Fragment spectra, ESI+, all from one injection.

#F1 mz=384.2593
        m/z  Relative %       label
    117.054         100   C5H9O3+
     59.049          28    C3H7O+
    384.256          20 C17H38NO8+ (precursor)
    188.105          11
    160.112          10  C11H14N+
    161.114          10
    189.109           7
    222.182           6
    334.738           5
    158.089           5
    175.112           5  C12H15O+
    304.876           4
    296.955           4
     62.894           4
C17H38NO8+; most likely C17H34O8 as [M+NH4]+. No structure assigned. This scan alone may not settle the call. (p = 0.79). Retention 556 s.
Possible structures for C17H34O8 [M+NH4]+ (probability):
CCCCOCCOCCOCCOCCOCCOCC(=O)OC, p=0.11
not listed, p=0.89

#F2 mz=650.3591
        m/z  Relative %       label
    117.054         100   C5H9O3+
    103.039          55   C4H7O3+
     59.049          11    C3H7O+
     89.060           9   C4H9O2+
     87.044           8   C4H7O2+
    133.086           6  C6H13O3+
    161.081           5  C7H13O4+
    103.075           4
    147.065           4
    131.070           3
    118.058           3
    104.042           2
    107.070           1
    121.086           1
Likely COC(=O)COCCOCCOCCOCCOCCOCCOCCOCCOCCOCCOCCOCC(=O)O (C27H52O16, [M+NH4]+). Class: Carboxylic acids and derivatives. (p = 0.71). Retention 515 s.
Possible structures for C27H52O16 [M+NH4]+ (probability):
COC(=O)COCCOCCOCCOCCOCCOCCOCCOCCOCCOCCOCCOCC(=O)O, p=0.71
not listed, p=0.29

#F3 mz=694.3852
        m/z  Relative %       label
    117.055         100   C5H9O3+
    103.039          57   C4H7O3+
     89.060          10   C4H9O2+
     59.049          10    C3H7O+
     87.044           8   C4H7O2+
    133.086           6  C6H13O3+
    161.081           5  C7H13O4+
    147.065           4
    131.071           3
    103.075           3
    118.058           2
    121.086           1
     73.065           1
    107.070           1
[M+NH4]+ of C29H56O17; best candidate, uncertain: COC(=O)COCCOCCOCCOCCOCCOCCOCCOCCOCCOCCOCCOCCOCC(=O)O. (p = 0.62). Retention 529 s.
Possible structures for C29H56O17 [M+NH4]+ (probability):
COC(=O)COCCOCCOCCOCCOCCOCCOCCOCCOCCOCCOCCOCCOCC(=O)O, p=0.62
not listed, p=0.38

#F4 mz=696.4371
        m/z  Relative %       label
     89.059         100   C4H9O2+
    133.086          54  C6H13O3+
     87.044          15   C4H7O2+
    107.070           8  C4H11O3+
    177.112           7  C8H17O4+
    131.070           3
     73.065           2
    117.091           2
     73.028           2
    499.293           1
    106.850           1
     98.136           1
    352.759           1
Likely HO-PEG15-OH, OCCOCCOCCOCCOCCOCCOCCOCCOCCOCCOCCOCCOCCOCCOCCO (C30H62O16, [M+NH4]+). (p = 0.89). Retention 465 s.
Possible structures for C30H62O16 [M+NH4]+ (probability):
HO-PEG15-OH, OCCOCCOCCOCCOCCOCCOCCOCCOCCOCCOCCOCCOCCOCCOCCO, p=0.89
not listed, p=0.11

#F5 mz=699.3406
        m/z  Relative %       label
    699.341         100 C29H56NaO17+ (precursor)
    641.334          41 C27H54NaO15+ (loss of C2H2O2)
    642.339          11
    240.819           1
    414.406           1
     89.059           1
    597.310           1
    243.242           1
    241.747           1
     80.939           1
    186.126           1
    516.144           1
    155.003           1
    167.899           1
C29H56NaO17+; most likely C29H56O17 as [M+Na]+. No structure assigned. (p = 0.81). Retention 530 s.
Possible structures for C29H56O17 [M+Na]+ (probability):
COC(=O)COCCOCCOCCOCCOCCOCCOCCOCCOCCOCCOCCOCCOCC(=O)O, p=0.45
not listed, p=0.55

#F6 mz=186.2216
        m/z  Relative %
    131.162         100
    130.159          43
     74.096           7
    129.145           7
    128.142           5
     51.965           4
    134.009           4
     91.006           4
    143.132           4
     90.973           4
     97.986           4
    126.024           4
Composition C12H28N+; not identified further. Much of the strong signal is not assigned to this ion. Retention 361 s.

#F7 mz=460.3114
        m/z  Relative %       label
     89.060         100   C4H9O2+
    133.086          72  C6H13O3+
    103.039          56   C4H7O3+
     87.044          11   C4H7O2+
    177.112          10  C8H17O4+
    107.070           7  C4H11O3+
    131.070           6  C6H11O3+
    147.065           5  C6H11O4+
    103.075           4  C5H11O2+
     90.063           2
    121.086           2
    134.089           2
    163.096           2
     73.065           1
[M+NH4]+ of C20H42O10; best candidate, uncertain: PEG-10EO, CCOCCOCCOCCOCCOCCOCCOCCOCCOCCO. (p = 0.51). Retention 339 s.
Possible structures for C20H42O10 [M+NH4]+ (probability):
PEG-10EO, CCOCCOCCOCCOCCOCCOCCOCCOCCOCCO, p=0.51
not listed, p=0.49

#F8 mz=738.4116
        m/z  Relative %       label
    117.054         100   C5H9O3+
    103.039          58   C4H7O3+
     59.049          13    C3H7O+
     89.059          11   C4H9O2+
     87.044           9   C4H7O2+
    133.086           7  C6H13O3+
    161.081           5  C7H13O4+
    147.065           4
    118.058           3
    103.075           3
    131.070           3
    107.070           2
    121.086           1
     73.065           1
[M+NH4]+ of C31H60O18; best candidate, uncertain: COC(=O)COCCOCCOCCOCCOCCOCCOCCOCCOCCOCCOCCOCCOCCOCC(=O)O. (p = 0.54). Retention 544 s.
Possible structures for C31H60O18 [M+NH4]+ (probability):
COC(=O)COCCOCCOCCOCCOCCOCCOCCOCCOCCOCCOCCOCCOCCOCC(=O)O, p=0.54
not listed, p=0.46

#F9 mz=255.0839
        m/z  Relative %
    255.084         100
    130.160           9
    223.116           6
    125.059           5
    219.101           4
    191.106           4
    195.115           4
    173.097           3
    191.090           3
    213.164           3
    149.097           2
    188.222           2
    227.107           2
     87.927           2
No formula scored well. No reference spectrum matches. Retention 343 s.

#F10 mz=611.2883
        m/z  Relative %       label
    611.288         100 C25H48NaO15+ (precursor)
    553.283          50 C23H46NaO13+ (loss of C2H2O2)
    554.286          10
    478.349           2
    509.256           1
    156.103           1
    442.328           1
    345.154           1
    461.342           1
    389.178           1
     85.029           1
    460.339           1
[M+Na]+ of C25H48O15; best candidate, uncertain: COC(=O)COCCOCCOCCOCCOCCOCCOCCOCCOCCOCCOCC(=O)O. Another ion of the same compound would help confirm this. (p = 0.66). Retention 496 s.

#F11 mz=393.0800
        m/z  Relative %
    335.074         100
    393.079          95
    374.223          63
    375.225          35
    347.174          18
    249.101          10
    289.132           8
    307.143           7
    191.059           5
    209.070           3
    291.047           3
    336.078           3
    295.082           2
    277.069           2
Tentative composition C16H18NaO10+. Another ion of the same compound would help confirm this. Retention 507 s.

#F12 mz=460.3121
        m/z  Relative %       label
     89.059         100   C4H9O2+
    133.086          82  C6H13O3+
    177.112          12  C8H17O4+
     87.044           8   C4H7O2+
    103.038           7   C4H7O3+
    131.070           4  C6H11O3+
    107.069           4
    117.054           3
     86.096           3
    130.086           2
    101.059           2
     95.926           2
    274.315           2
    396.750           2
[M+NH4]+ of C20H42O10; best candidate, uncertain: PEG-10EO, CCOCCOCCOCCOCCOCCOCCOCCOCCOCCO. (p = 0.52). Retention 329 s.
Possible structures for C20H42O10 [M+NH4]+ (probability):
PEG-10EO, CCOCCOCCOCCOCCOCCOCCOCCOCCOCCO, p=0.52
not listed, p=0.48

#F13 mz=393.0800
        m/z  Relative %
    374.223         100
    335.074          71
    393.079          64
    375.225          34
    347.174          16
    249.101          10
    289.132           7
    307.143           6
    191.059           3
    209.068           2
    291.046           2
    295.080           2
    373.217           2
Tentative composition C16H18NaO10+. Another ion of the same compound would help confirm this. Retention 506 s.

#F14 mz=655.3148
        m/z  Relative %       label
    655.314         100 C27H52NaO16+ (precursor)
    597.309          45 C25H50NaO14+ (loss of C2H2O2)
    598.312           9
     89.059           2   C4H9O2+
    345.150           1
C27H52NaO16+; most likely C27H52O16 as [M+Na]+. No structure assigned. Another ion of the same compound would help confirm this. (p = 0.88). Retention 516 s.

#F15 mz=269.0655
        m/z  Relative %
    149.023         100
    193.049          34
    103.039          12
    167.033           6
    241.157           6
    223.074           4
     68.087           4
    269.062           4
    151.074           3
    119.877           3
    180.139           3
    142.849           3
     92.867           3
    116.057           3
Ranked ion formulas (unconfirmed): C12H13O7+ (score 0.86, explains 47%). The first would be C12H12O7 as [M+H]+. If C12H13O7+: peaks explained: 193.049 C10H9O4+, 167.033 C8H7O4+, 149.023 C8H5O3+, 103.039 C4H7O3+. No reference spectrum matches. Retention 508 s.

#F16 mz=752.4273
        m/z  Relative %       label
    103.039         100   C4H7O3+
     87.044          16   C4H7O2+
     89.060          14   C4H9O2+
    133.086          12  C6H13O3+
    147.065           6  C6H11O4+
    103.075           5  C5H11O2+
    131.070           4  C6H11O3+
    121.086           3
    163.097           3
    107.071           3
    666.162           2
    183.924           2
    582.605           2
    175.782           2
Tentative composition C32H66NO18+. (p = 0.68). Retention 488 s.
Possible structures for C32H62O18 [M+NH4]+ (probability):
COC(=O)CCOCCOCCOCCOCCOCCOCCOCCOCCOCCOCCOCCOCCOCCOCC(=O)O (in silico), p=0.07
COC(=O)COCCOCCOCCOCCOCCOCCOCCOCCOCCOCCOCCOCCOCCOCC(=O)OC, p=0.05
CC(=O)OCCOCCOCCOCCOCCOCCOCCOCCOCCOCCOCCOCCOCCOCCOCC(=O)O (in silico), p=0.04
not listed, p=0.84

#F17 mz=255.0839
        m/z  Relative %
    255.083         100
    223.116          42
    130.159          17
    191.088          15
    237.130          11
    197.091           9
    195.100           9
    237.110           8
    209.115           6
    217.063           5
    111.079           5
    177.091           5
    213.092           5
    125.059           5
Tentative composition C10H16NaO6+. Another ion of the same compound would help confirm this. Retention 352 s.

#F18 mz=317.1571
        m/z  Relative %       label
    317.157         100 C13H26NaO7+ (precursor)
    185.115          53 C8H18NaO3+
    259.152          10 C11H24NaO5+ (loss of C2H2O2)
    186.118           2
    155.032           1
    287.146           1
    143.031           1
    260.156           1
C13H26NaO7+; most likely C13H26O7 as [M+Na]+. No structure assigned. (p = 0.79). Retention 556 s.

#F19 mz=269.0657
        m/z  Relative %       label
    149.023         100   C8H5O3+
    193.049          31 C10H9O4+ (loss of C2H4O3)
    156.102          18
    125.096          18
    153.016          12
    163.111          10
    103.039           9   C4H7O3+
    195.102           7
    227.143           6
    155.068           6
    165.091           5
    265.233           5
    159.079           5
    266.113           5
Tentative composition C12H13O7+. (p = 0.60). Retention 427 s.

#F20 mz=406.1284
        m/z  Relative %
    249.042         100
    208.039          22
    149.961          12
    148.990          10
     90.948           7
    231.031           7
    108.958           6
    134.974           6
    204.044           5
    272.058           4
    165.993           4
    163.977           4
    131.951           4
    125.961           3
Probably not a sample metabolite as such: iron adduct ion, FeC16H30O8+. (p = 0.85). Retention 436 s.

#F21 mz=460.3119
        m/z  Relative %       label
     89.059         100   C4H9O2+
    133.086          90  C6H13O3+
    177.112          10  C8H17O4+
    103.038           7   C4H7O3+
     87.044           7   C4H7O2+
    107.069           7  C4H11O3+
    131.069           5
     83.950           3
    291.754           2
    232.239           2
    138.156           2
    214.047           2
     67.962           2
     56.018           2
[M+NH4]+ of C20H42O10; best candidate, uncertain: PEG-10EO, CCOCCOCCOCCOCCOCCOCCOCCOCCOCCO. (p = 0.52). Retention 330 s.
Possible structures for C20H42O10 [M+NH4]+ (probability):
PEG-10EO, CCOCCOCCOCCOCCOCCOCCOCCOCCOCCO, p=0.52
not listed, p=0.48

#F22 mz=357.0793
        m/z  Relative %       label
    357.080         100 C13H18NaO10+ (precursor)
    241.032          25 C8H10NaO7+
    299.074          24 C11H16NaO8+ (loss of C2H2O2)
    255.048           7 C9H12NaO7+
    143.031           2 C4H8NaO4+
    157.047           2 C5H10NaO4+
    117.055           2   C5H9O3+
    299.108           2
    285.095           1
    259.115           1
C13H18NaO10+; most likely C13H18O10 as [M+Na]+. No structure assigned. (p = 0.80). Retention 358 s.

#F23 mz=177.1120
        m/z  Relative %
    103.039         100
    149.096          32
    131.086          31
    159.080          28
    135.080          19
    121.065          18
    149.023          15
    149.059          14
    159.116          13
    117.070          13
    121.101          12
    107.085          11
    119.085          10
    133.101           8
C8H17O4+; most likely C8H16O4 as [M+H]+. No structure assigned. Retention 443 s.

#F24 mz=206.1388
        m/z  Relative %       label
     88.039         100  C3H6NO2+
    178.122          10
    105.070           8     C8H9+
    188.107           7
     91.964           4
    146.059           4
    136.076           3
    164.107           3
     89.059           3
    145.814           2
    178.086           2
    112.956           2
    146.069           2
     65.984           2
C9H20NO4+; most likely C9H19NO4 as [M+H]+. No structure assigned. (p = 0.82). Retention 459 s.

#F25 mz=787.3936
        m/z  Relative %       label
    787.393         100 C33H64NaO19+ (precursor)
    729.388          29 C31H62NaO17+ (loss of C2H2O2)
    730.390          10
    301.123           2
    731.393           1
[M+Na]+ of C33H64O19; best candidate, uncertain: COC(=O)COCCOCCOCCOCCOCCOCCOCCOCCOCCOCCOCCOCCOCCOCCOCC(=O)O. Another ion of the same compound would help confirm this. (p = 0.60). Retention 561 s.

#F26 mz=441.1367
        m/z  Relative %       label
    441.136         100 C18H26NaO11+ (precursor)
    325.053          92 C12H14NaO9+
    227.053          40 C8H12NaO6+
    423.290           6
    103.038           5   C4H7O3+
    193.048           5
    325.123           5
    404.278           5
    343.134           5
    129.051           5 C4H10NaO3+
    149.022           4
    405.281           4
    255.082           4
    381.115           3
Tentative composition C18H26NaO11+. This scan alone may not settle the call. (p = 0.69). Retention 539 s.

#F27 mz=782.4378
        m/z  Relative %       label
    117.054         100   C5H9O3+
    103.039          56   C4H7O3+
     59.049          13    C3H7O+
     89.060          11   C4H9O2+
     87.044          10   C4H7O2+
    133.086           7  C6H13O3+
    118.058           4
    161.081           4  C7H13O4+
    103.075           3
    147.065           3
    131.070           3
    121.086           2
    104.042           1
    107.070           1
[M+NH4]+ of C33H64O19; best candidate, uncertain: COC(=O)COCCOCCOCCOCCOCCOCCOCCOCCOCCOCCOCCOCCOCCOCCOCC(=O)O. (p = 0.66). Retention 562 s.
Possible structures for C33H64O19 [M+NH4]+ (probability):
COC(=O)COCCOCCOCCOCCOCCOCCOCCOCCOCCOCCOCCOCCOCCOCCOCC(=O)O, p=0.66
not listed, p=0.34

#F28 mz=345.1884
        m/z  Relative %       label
    345.188         100 C15H30NaO7+ (precursor)
    273.167          58 C12H26NaO5+ (loss of C3H4O2)
    185.115          16 C8H18NaO3+
    215.126           1
Tentative composition C15H30NaO7+. (p = 0.90). Retention 506 s.

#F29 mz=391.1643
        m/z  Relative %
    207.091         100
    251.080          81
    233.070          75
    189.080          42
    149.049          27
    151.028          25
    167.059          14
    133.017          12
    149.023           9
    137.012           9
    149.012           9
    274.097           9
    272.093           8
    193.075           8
Probably not a sample metabolite as such: calcium adduct ion, CaC16H31O8+. (p = 0.86). Retention 437 s.

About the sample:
Source given for the study: environmental samples
Mass spectrometer: Q Exactive
Preparation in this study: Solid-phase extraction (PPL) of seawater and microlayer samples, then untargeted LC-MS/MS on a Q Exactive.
Material: filter
Extract: solid-phase extraction (PPL)
Setting: seaspray mesocosm
Study: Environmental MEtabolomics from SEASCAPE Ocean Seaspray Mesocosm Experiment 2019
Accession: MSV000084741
